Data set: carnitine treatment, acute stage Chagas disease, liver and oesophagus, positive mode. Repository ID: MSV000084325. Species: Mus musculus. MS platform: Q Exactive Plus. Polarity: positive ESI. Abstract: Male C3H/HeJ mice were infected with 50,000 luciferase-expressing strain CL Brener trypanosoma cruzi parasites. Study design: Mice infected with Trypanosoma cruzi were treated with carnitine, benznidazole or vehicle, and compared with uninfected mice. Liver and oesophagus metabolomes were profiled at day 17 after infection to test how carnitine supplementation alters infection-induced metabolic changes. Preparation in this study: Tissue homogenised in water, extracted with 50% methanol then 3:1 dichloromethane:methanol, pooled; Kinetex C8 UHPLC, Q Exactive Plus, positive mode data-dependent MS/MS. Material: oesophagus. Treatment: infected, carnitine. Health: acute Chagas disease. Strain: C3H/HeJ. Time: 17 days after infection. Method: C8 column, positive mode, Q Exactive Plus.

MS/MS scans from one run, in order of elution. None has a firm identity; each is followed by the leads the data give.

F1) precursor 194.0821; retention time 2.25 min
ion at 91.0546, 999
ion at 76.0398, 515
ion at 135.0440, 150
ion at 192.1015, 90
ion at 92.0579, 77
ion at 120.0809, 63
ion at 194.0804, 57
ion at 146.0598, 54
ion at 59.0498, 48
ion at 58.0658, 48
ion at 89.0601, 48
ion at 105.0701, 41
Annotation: [M+H]+ of C10H11NO3, probably Phenylacetylglycine, O=C(O)CNC(=O)Cc1ccccc1. This scan alone may not settle the call. Estimated probability 0.85.
Fragment ions: 194.0804: C10H12NO3+ (precursor); 146.0598: C9H8NO+ (CH4O2 lost); 135.0440: C8H7O2+ (C2H5NO lost); 120.0809: C8H10N+ (C2H2O3 lost); 105.0701: C8H9+ (C2H3NO3 lost); 91.0546: C7H7+ benzyl/tropylium; 89.0601: C4H9O2+; 76.0398: C2H6NO2+; 59.0498: C3H7O+; 58.0658: C3H8N+
Chance of each structure for C10H11NO3 [M+H]+: Phenylacetylglycine, O=C(O)CNC(=O)Cc1ccccc1 (0.85); not listed (0.15)

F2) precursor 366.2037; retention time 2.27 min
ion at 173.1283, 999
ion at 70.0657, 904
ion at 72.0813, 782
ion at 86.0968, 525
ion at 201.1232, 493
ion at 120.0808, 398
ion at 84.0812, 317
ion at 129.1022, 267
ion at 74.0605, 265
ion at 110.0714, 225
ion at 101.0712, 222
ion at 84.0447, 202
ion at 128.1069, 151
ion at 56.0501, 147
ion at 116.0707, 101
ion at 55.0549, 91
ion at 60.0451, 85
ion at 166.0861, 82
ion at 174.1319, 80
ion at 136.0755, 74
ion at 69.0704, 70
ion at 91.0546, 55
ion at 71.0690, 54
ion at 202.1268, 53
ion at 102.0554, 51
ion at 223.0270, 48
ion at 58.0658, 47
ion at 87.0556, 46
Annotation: [M+H]+ of C18H27N3O5; a weak lead is Thr-Val-Phe, CC(C)C(NC(=O)C(N)C(C)O)C(=O)NC(Cc1ccccc1)C(=O)O or something close to it. Class: Polypeptides. Estimated probability 0.57.
Fragment ions: 201.1232: C9H17N2O3+; 173.1283: C8H17N2O2+; 166.0861: C9H12NO2+; 136.0755: C8H10NO+; 129.1022: C6H13N2O+; 128.1069: C7H14NO+; 120.0808: C8H10N+; 116.0707: C5H10NO2+; 110.0714: C5H8N3+; 102.0554: C4H8NO2+; 101.0712: C4H9N2O+; 91.0546: C7H7+; 87.0556: C3H7N2O+; 86.0968: C5H12N+; 84.0812: C5H10N+; 84.0447: C4H6NO+; 74.0605: C3H8NO+; 72.0813: C4H10N+; 70.0657: C4H8N+; 69.0704: C5H9+; 60.0451: C2H6NO+; 58.0658: C3H8N+; 56.0501: C3H6N+; 55.0549: C4H7+
Chance of each structure for C18H27N3O5 [M+H]+: Thr-Val-Phe, CC(C)C(NC(=O)C(N)C(C)O)C(=O)NC(Cc1ccccc1)C(=O)O (0.57); Val-Thr-Phe, CC(C)C(N)C(=O)NC(C(=O)NC(Cc1ccccc1)C(=O)O)C(C)O (0.03); not listed (0.40)

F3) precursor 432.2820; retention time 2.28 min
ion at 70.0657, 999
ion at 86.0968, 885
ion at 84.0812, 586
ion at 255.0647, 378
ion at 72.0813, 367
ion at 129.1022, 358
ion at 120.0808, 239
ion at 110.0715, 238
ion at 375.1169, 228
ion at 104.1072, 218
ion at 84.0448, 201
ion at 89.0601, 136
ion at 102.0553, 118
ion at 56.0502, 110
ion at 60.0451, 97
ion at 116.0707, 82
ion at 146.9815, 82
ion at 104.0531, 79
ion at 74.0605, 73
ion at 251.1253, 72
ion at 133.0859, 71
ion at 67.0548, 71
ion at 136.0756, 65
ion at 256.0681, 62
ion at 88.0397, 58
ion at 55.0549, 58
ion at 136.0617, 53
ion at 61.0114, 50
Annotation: Ion formula probably C18H42NO10+. This scan alone may not settle the call. Estimated probability 0.72.
Fragment ions: 136.0756: C8H10NO+; 136.0617: C4H10NO4+; 133.0859: C6H13O3+; 120.0808: C8H10N+; 116.0707: C5H10NO2+; 104.1072: C5H14NO+; 102.0553: C4H8NO2+; 89.0601: C4H9O2+; 88.0397: C3H6NO2+; 86.0968: C5H12N+; 84.0812: C5H10N+; 84.0448: C4H6NO+; 74.0605: C3H8NO+; 72.0813: C4H10N+; 70.0657: C4H8N+; 67.0548: C5H7+; 60.0451: C2H6NO+; 56.0502: C3H6N+; 55.0549: C4H7+

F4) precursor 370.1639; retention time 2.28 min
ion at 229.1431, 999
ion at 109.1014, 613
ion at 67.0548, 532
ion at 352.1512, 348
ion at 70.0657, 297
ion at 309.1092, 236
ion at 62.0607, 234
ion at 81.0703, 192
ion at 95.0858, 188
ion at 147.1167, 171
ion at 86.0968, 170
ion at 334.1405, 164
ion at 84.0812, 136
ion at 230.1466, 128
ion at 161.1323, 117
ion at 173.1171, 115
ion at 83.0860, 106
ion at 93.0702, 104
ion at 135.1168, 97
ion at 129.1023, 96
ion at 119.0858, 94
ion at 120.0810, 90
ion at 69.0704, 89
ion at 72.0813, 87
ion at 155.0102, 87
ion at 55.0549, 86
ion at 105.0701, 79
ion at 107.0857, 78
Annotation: A weak lead: LPE 9:1;O, C14H28NO8P, [M+H]+. Estimated probability 0.92.
Fragment ions: 352.1512: C14H27NO7P+ (H2O lost); 334.1405: C14H25NO6P+ (2 H2O lost); 309.1092: C12H22O7P+ (C2H7NO lost); 229.1431: C12H21O4+; 173.1171: C9H17O3+; 161.1323: C12H17+; 155.0102: C3H8O5P+; 147.1167: C11H15+; 135.1168: C10H15+; 120.0810: C8H10N+; 119.0858: C9H11+; 109.1014: C8H13+; 107.0857: C8H11+; 105.0701: C8H9+; 95.0858: C7H11+; 93.0702: C7H9+; 86.0968: C5H12N+; 84.0812: C5H10N+; 83.0860: C6H11+; 81.0703: C6H9+; 72.0813: C4H10N+; 70.0657: C4H8N+; 69.0704: C5H9+; 67.0548: C5H7+; 62.0607: C2H8NO+; 55.0549: C4H7+

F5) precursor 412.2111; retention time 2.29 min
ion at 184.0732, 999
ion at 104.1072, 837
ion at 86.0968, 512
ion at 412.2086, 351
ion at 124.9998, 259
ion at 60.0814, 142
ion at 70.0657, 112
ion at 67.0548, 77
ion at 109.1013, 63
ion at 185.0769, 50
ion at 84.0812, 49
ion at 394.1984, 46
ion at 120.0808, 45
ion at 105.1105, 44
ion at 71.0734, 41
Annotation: A weak lead: LPC 9:1;O, C17H34NO8P, [M+H]+. Estimated probability 0.76.
Fragment ions: 412.2086: C17H35NO8P+ (precursor); 394.1984: C17H33NO7P+ (H2O lost); 184.0732: C5H15NO4P+; 124.9998: C2H6O4P+; 120.0808: C8H10N+; 109.1013: C8H13+; 104.1072: C5H14NO+; 86.0968: C5H12N+; 84.0812: C5H10N+; 70.0657: C4H8N+; 67.0548: C5H7+; 60.0814: C3H10N+

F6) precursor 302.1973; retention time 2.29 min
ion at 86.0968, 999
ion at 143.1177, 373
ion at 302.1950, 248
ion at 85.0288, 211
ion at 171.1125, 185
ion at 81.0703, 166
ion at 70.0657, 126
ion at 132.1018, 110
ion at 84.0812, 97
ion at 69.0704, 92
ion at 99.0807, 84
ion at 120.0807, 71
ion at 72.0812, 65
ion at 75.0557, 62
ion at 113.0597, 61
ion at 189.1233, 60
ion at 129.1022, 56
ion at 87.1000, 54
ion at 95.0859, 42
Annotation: Ion formula probably C15H28NO5+. This scan alone may not settle the call. Estimated probability 0.87.
Fragment ions: 302.1950: C15H28NO5+ (precursor); 132.1018: C6H14NO2+; 120.0807: C8H10N+; 113.0597: C6H9O2+; 99.0807: C6H11O+; 95.0859: C7H11+; 86.0968: C5H12N+; 85.0288: C4H5O2+; 84.0812: C5H10N+; 81.0703: C6H9+; 72.0812: C4H10N+; 70.0657: C4H8N+; 69.0704: C5H9+
Chance of each structure for C15H27NO5 [M+H]+: CC1CCCC(CC(=O)OC(CC(=O)[O-])C[N+](C)(C)C)O1 (in silico) (0.10); not listed (0.90)

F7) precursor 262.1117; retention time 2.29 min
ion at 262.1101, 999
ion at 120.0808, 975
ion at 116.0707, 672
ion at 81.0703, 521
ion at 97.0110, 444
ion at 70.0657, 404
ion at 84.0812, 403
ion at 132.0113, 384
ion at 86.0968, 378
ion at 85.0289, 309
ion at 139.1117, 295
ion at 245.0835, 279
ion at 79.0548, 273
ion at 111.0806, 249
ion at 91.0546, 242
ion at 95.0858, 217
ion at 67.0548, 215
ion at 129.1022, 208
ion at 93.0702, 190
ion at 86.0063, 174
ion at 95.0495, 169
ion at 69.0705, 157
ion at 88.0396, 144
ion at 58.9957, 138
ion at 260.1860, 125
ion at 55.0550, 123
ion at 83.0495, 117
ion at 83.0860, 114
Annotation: Candidate ion formulas, none certain: C11H20NO4S+ 0.48. Small ions: 120.0808 C8H10N+, 116.0707 C5H10NO2+, 95.0858 C7H11+, 95.0495 C6H7O+, 93.0702 C7H9+, 91.0546 C7H7+, 88.0396 C3H6NO2+, 86.0968 C5H12N+, 85.0289 C4H5O2+, 84.0812 C5H10N+, 83.0860 C6H11+, 83.0495 C5H7O+, 81.0703 C6H9+, 79.0548 C6H7+, 70.0657 C4H8N+, 69.0705 C5H9+, 67.0548 C5H7+, 55.0550 C4H7+. Commonly read as 120.0808 (phenylalanine immonium), 91.0546 (benzyl or tropylium), 86.0968 (leucine or isoleucine immonium), though other structures fit.

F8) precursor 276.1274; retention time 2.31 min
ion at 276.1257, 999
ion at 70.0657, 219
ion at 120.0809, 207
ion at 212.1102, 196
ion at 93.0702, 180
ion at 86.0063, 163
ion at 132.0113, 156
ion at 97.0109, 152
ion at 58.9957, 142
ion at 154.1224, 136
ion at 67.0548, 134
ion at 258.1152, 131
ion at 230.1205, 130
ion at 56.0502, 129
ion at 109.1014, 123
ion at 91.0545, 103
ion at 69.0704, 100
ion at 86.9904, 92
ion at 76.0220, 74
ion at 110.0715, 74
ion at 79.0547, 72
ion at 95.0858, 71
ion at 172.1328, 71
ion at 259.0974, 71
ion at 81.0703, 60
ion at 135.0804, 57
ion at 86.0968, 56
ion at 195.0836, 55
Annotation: Tentatively 2-(7-carboxyheptyl)-1,3-thiazolidine-4-carboxylic acid, O=C(O)CCCCCCCC1NC(C(=O)O)CS1 (C12H21NO4S, [M+H]+). Estimated probability 0.69.
Fragment ions: 276.1257: C12H22NO4S+ (precursor); 258.1152: C12H20NO3S+ (H2O lost); 230.1205: C11H20NO2S+ (CH2O2 lost); 212.1102: C11H18NOS+ (CH2O2 + H2O lost); 195.0836: C11H15OS+ (CH7NO3 lost); 172.1328: C9H18NO2+; 154.1224: C9H16NO+; 135.0804: C9H11O+; 132.0113: C4H6NO2S+; 120.0809: C8H10N+; 109.1014: C8H13+; 97.0109: C5H5S+; 95.0858: C7H11+; 93.0702: C7H9+; 91.0545: C7H7+; 86.9904: C3H3OS+; 86.0968: C5H12N+; 86.0063: C3H4NS+; 81.0703: C6H9+; 79.0547: C6H7+; 76.0220: C2H6NS+; 70.0657: C4H8N+; 69.0704: C5H9+; 67.0548: C5H7+; 58.9957: C2H3S+; 56.0502: C3H6N+
Chance of each structure for C12H21NO4S [M+H]+: 2-(7-carboxyheptyl)-1,3-thiazolidine-4-carboxylic acid, O=C(O)CCCCCCCC1NC(C(=O)O)CS1 (0.69); not listed (0.31)

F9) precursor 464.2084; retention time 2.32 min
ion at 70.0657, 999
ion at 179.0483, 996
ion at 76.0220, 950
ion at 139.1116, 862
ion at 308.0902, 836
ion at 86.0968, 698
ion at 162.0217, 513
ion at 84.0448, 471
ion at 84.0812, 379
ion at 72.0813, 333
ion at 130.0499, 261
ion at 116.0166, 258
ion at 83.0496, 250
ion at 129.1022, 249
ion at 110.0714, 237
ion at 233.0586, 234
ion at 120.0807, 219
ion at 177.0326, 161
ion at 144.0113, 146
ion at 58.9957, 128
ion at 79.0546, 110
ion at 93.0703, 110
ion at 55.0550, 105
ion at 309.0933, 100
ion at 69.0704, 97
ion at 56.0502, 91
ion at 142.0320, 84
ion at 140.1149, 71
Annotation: [M+H]+ of C19H33N3O8S; probably 4-hydroxynonenal glutathione, CCCCCC(O)C(CC=O)SCC(NC(=O)CCC(N)C(=O)O)C(=O)NCC(=O)O or a near isomer. Estimated probability 0.85.
Fragment ions: 308.0902: C10H18N3O6S+; 179.0483: C5H11N2O3S+; 177.0326: C5H9N2O3S+; 162.0217: C5H8NO3S+; 144.0113: C5H6NO2S+; 142.0320: C6H8NOS+; 139.1116: C9H15O+; 130.0499: C5H8NO3+; 129.1022: C6H13N2O+; 120.0807: C8H10N+; 116.0166: C4H6NOS+; 110.0714: C5H8N3+; 93.0703: C7H9+; 86.0968: C5H12N+; 84.0812: C5H10N+; 84.0448: C4H6NO+; 83.0496: C5H7O+; 79.0546: C6H7+; 76.0220: C2H6NS+; 72.0813: C4H10N+; 70.0657: C4H8N+; 69.0704: C5H9+; 58.9957: C2H3S+; 56.0502: C3H6N+; 55.0550: C4H7+
Chance of each structure for C19H33N3O8S [M+H]+: GSHNA, CCCCCC1OC(O)CC1SCC(NC(=O)CCC(N)C(=O)O)C(=O)NCC(=O)O (0.30); 4-hydroxynonenal glutathione, CCCCCC(O)C(CC=O)SCC(NC(=O)CCC(N)C(=O)O)C(=O)NCC(=O)O (0.29); not listed (0.41)

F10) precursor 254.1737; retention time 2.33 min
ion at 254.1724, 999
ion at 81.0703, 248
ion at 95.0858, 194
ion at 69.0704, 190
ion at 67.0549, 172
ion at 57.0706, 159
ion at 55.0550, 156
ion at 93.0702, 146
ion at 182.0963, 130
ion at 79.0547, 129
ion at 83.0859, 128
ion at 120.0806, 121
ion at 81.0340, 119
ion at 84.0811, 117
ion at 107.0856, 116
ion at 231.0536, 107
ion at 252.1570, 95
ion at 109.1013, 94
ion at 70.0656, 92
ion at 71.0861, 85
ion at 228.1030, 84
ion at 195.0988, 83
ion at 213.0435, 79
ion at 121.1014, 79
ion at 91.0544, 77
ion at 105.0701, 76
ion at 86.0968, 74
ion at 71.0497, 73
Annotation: Ion formula probably C12H25NNaO3+. This ion alone may not settle the call. Estimated probability 0.73.
Fragment ions: 254.1724: C12H25NNaO3+ (precursor); 195.0988: C9H16NaO3+ (C3H9N lost); 121.1014: C9H13+; 120.0806: C8H10N+; 109.1013: C8H13+; 107.0856: C8H11+; 105.0701: C8H9+; 95.0858: C7H11+; 93.0702: C7H9+; 91.0544: C7H7+; 86.0968: C5H12N+; 84.0811: C5H10N+; 83.0859: C6H11+; 81.0703: C6H9+; 81.0340: C5H5O+; 79.0547: C6H7+; 71.0861: C5H11+; 71.0497: C4H7O+; 70.0656: C4H8N+; 69.0704: C5H9+; 67.0549: C5H7+; 57.0706: C4H9+; 55.0550: C4H7+

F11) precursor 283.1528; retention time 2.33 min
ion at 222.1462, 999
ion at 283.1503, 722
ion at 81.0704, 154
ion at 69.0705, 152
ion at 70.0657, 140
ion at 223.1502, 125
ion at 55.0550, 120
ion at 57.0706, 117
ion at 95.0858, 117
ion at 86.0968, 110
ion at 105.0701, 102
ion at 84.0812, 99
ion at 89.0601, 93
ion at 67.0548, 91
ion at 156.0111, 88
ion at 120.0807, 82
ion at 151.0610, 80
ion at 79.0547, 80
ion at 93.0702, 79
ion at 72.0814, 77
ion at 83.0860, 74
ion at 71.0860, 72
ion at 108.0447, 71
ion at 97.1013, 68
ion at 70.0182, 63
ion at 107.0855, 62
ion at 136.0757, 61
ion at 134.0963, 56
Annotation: Small ions: 134.0963 C9H12N+, 120.0807 C8H10N+, 107.0855 C8H11+, 105.0701 C8H9+, 97.1013 C7H13+, 95.0858 C7H11+, 93.0702 C7H9+, 89.0601 C4H9O2+, 86.0968 C5H12N+, 84.0812 C5H10N+, 83.0860 C6H11+, 81.0704 C6H9+, 79.0547 C6H7+, 72.0814 C4H10N+, 71.0860 C5H11+, 70.0657 C4H8N+, 69.0705 C5H9+, 67.0548 C5H7+, 57.0706 C4H9+, 55.0550 C4H7+.

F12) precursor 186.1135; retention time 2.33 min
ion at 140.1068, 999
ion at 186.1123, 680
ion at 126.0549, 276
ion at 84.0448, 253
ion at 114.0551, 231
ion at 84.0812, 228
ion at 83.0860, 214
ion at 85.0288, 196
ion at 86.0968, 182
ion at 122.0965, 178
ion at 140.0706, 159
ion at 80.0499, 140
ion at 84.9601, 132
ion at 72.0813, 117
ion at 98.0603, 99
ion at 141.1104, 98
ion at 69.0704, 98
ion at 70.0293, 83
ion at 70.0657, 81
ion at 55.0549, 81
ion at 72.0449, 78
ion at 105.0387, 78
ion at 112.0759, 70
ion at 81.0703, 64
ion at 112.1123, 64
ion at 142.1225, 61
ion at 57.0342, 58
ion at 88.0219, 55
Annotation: C9H16NO3+; most likely C9H15NO3 as [M+H]+. No structure assigned. Estimated probability 0.71.
Fragment ions: 186.1123: C9H16NO3+ (precursor); 142.1225: C8H16NO+ (CO2 lost); 140.1068: C8H14NO+ (CH2O2 lost); 140.0706: C7H10NO2+ (C2H6O lost); 126.0549: C6H8NO2+ (C3H8O lost); 122.0965: C8H12N+ (CH2O2 + H2O lost); 114.0551: C5H8NO2+ (C4H8O lost); 112.1123: C7H14N+ (C2H2O3 lost); 112.0759: C6H10NO+ (C3H6O2 lost); 98.0603: C5H8NO+ (C4H8O2 lost); 86.0968: C5H12N+; 85.0288: C4H5O2+; 84.0812: C5H10N+; 84.0448: C4H6NO+; 83.0860: C6H11+; 81.0703: C6H9+; 80.0499: C5H6N+; 72.0813: C4H10N+; 72.0449: C3H6NO+; 70.0657: C4H8N+; 70.0293: C3H4NO+; 69.0704: C5H9+; 57.0342: C3H5O+; 55.0549: C4H7+

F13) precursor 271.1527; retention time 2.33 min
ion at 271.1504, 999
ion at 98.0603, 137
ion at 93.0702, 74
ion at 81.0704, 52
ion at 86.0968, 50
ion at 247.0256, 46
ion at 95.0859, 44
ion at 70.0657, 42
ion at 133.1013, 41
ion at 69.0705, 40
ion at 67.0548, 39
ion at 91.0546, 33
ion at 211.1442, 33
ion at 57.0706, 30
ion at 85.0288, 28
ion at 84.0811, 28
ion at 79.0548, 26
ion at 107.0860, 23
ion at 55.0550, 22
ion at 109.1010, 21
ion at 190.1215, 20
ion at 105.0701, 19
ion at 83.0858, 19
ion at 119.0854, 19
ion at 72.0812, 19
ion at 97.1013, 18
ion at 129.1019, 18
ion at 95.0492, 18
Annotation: Candidate ion formulas, none certain: C8H24N4O4P+ 0.12. Mass differences fit C6H10O5 to 109.1010. Small ions: 133.1013 C10H13+, 119.0854 C9H11+, 109.1010 C8H13+, 107.0860 C8H11+, 105.0701 C8H9+, 98.0603 C5H8NO+, 97.1013 C7H13+, 95.0859 C7H11+, 93.0702 C7H9+, 91.0546 C7H7+, 86.0968 C5H12N+, 85.0288 C4H5O2+, 84.0811 C5H10N+, 83.0858 C6H11+, 81.0704 C6H9+, 79.0548 C6H7+, 72.0812 C4H10N+, 70.0657 C4H8N+, 69.0705 C5H9+, 67.0548 C5H7+, 57.0706 C4H9+, 55.0550 C4H7+. Commonly read as 91.0546 (benzyl or tropylium), 86.0968 (leucine or isoleucine immonium), 84.0811 (lysine or pipecolate immonium), though other structures fit.

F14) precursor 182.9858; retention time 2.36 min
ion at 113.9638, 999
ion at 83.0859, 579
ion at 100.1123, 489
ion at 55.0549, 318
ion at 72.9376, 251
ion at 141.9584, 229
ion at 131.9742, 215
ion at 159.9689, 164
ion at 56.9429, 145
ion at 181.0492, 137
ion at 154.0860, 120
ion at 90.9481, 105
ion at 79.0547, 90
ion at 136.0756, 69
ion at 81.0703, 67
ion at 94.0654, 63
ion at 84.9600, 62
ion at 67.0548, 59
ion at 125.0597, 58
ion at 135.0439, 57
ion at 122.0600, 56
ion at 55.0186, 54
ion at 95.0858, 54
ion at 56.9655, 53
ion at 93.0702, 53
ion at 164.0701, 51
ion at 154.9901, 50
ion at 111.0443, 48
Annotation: Likely iron adduct ion: FeC5H7N2O2+. This scan alone may not settle the call. Estimated probability 0.74.

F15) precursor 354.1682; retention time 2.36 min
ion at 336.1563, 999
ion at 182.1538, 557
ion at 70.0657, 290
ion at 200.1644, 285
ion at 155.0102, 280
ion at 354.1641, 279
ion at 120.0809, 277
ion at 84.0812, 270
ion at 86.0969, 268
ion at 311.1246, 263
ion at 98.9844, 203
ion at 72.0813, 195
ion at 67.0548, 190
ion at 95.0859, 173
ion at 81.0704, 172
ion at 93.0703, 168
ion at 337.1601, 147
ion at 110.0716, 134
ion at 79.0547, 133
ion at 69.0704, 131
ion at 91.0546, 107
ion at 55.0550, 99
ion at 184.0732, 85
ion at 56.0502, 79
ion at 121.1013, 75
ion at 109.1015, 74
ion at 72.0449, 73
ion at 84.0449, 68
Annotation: Candidate ion formulas, none certain: C14H29NO7P+ 0.72; C19H25NNaO4+ 0.11. Top candidate: [M+H]+ of C14H28NO7P. If C14H29NO7P+: fragments: 336.1563 C14H27NO6P+, 311.1246 C12H24O7P+, 200.1644 C11H22NO2+, 184.0732 C5H15NO4P+, 182.1538 C11H20NO+, 155.0102 C3H8O5P+, 121.1013 C9H13+, 120.0809 C8H10N+, 109.1015 C8H13+, 98.9844 H4O4P+, 95.0859 C7H11+, 93.0703 C7H9+, 91.0546 C7H7+, 86.0969 C5H12N+, 84.0812 C5H10N+, 84.0449 C4H6NO+, 81.0704 C6H9+, 79.0547 C6H7+, 72.0813 C4H10N+, 72.0449 C3H6NO+, 70.0657 C4H8N+, 69.0704 C5H9+, 67.0548 C5H7+, 56.0502 C3H6N+, 55.0550 C4H7+.
